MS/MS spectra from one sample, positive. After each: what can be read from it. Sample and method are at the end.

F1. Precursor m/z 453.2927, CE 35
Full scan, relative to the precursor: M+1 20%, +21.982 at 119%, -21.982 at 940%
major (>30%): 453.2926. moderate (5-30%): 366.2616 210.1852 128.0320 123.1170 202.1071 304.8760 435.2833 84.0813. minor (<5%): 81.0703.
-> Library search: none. No formula scored well. Neutral losses: H2O to 435.2833. Low-mass fragments fit 123.1170 C9H15+, 84.0813 C5H10N+, 81.0703 C6H9+. Often a marker: 84.0813 (lysine or pipecolate immonium); isomers are possible. tR 113 s.

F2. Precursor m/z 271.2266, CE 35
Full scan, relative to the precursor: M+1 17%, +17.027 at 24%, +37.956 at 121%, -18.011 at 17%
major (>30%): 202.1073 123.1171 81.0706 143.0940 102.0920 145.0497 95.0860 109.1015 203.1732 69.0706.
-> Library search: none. No formula scored well. Low-mass fragments fit 123.1171 C9H15+, 109.1015 C8H13+, 95.0860 C7H11+, 81.0706 C6H9+. tR 113 s.

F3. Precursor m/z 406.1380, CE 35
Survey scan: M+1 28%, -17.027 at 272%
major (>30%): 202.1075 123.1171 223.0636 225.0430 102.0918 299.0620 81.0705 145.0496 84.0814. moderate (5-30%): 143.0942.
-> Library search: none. No formula scored well. Low-mass fragments fit 123.1171 C9H15+, 102.0918 C5H12NO+, 84.0814 C5H10N+, 81.0705 C6H9+. Often a marker: 84.0814 (lysine or pipecolate immonium); isomers are possible. tR 113 s.

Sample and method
Species: Bacteroides fragilis
MS platform: Thermo Q-Exactive HF
Time: 24 h
Material: microbial cells
Strain: ATCC 25285
Method: HILIC-HRMS
Treatment: 13C-labelled inulin tracer
Dataset: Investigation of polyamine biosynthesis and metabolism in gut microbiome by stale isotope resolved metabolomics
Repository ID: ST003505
